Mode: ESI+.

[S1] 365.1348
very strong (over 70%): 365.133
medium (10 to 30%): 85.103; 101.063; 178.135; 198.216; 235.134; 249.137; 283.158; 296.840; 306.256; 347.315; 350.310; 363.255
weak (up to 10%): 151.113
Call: Best ion formula, uncertain: C20H22NaO5+. This ion alone may not settle the call. Some main peaks are unassigned, so the spectrum may be mixed. Observed at 9.3 min.

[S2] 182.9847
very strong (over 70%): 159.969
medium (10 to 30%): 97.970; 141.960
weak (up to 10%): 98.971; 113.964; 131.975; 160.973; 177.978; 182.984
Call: Likely inorganic or metal-containing ion. Observed at 10.0 min.

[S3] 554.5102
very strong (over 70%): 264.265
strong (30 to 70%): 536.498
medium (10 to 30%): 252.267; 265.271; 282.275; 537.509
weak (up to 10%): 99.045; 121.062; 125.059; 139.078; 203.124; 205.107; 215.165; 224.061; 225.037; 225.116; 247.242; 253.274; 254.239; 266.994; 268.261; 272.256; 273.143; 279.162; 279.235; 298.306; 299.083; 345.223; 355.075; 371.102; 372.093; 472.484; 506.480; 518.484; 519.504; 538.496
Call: Ion formula C34H68NO4+; adduct and structure open. Some main peaks are unassigned, so the spectrum may be mixed. Observed at 9.6 min.

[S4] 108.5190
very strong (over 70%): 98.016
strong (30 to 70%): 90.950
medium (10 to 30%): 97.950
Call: Likely inorganic or metal-containing ion. Observed at 10.0 min.

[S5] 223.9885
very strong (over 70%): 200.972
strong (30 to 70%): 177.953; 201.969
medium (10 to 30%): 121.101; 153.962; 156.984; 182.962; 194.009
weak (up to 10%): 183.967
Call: Likely inorganic or metal-containing ion. Observed at 9.9 min.

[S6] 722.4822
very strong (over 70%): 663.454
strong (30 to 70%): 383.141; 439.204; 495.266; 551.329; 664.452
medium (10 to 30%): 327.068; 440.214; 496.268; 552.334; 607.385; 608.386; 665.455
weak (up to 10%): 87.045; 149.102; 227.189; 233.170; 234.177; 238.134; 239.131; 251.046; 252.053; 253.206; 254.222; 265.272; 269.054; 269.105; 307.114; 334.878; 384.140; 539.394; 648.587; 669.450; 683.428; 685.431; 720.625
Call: Best ion formula, uncertain: C44H69NO5P+. Observed at 9.2 min.
Assigned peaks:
87.045 C4H7O2+
251.046 C12H12O4P+
307.114 C23H15O+
439.204 C26H32O4P+
495.266 C30H40O4P+
551.329 C34H48O4P+
608.386 C37H55NO4P+
663.454 C42H64O4P+ (C2H5NO lost)
664.452 C41H63NO4P+ (C3H6O lost)

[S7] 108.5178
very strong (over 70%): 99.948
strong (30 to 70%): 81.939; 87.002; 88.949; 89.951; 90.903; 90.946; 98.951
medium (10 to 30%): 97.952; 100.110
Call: Likely inorganic or metal-containing ion. A better scan would help confirm this. Observed at 10.0 min.

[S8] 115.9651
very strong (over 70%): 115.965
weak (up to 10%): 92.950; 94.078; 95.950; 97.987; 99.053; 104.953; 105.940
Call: Likely inorganic or metal-containing ion. A better scan would help confirm this. Observed at 10.0 min.

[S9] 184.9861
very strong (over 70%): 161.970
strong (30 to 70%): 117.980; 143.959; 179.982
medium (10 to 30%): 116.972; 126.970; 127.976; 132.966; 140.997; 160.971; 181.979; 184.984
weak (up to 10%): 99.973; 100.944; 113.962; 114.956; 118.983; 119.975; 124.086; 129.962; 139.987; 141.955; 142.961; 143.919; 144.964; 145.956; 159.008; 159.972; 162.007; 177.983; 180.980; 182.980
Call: Likely inorganic or metal-containing ion. Observed at 10.0 min.

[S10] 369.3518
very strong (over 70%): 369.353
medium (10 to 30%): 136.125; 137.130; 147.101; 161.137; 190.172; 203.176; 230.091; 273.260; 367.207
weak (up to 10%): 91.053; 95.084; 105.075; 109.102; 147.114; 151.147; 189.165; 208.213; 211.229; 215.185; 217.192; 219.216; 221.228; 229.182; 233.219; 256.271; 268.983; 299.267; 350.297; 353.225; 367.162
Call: Ion formula C27H45+; adduct and structure open. A better scan would help confirm this. Observed at 9.6 min.

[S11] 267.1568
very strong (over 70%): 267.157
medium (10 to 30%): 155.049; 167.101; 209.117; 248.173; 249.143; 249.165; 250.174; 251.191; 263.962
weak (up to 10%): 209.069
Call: Best ion formula, uncertain: C15H23O4+. A better scan would help confirm this. Observed at 9.3 min.

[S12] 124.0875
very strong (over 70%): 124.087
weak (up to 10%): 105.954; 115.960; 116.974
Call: Best ion formula, uncertain: C6H10N3+. A better scan would help confirm this. Observed at 9.9 min.

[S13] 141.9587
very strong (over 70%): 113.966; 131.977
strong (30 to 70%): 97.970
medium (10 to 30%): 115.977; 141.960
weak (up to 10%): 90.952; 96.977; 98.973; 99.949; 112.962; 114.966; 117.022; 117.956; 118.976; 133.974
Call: Likely inorganic or metal-containing ion. Observed at 10.0 min.

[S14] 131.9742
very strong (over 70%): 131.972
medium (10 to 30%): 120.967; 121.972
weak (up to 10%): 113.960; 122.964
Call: Likely inorganic or metal-containing ion. Observed at 10.0 min.

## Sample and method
Species: Homo sapiens
Acquired on: maXis
Preparation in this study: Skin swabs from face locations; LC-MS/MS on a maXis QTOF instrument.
Time: day 1, 24 hours after first use
Material: facial skin swab
Treatment: Colgate facial cleanser
Data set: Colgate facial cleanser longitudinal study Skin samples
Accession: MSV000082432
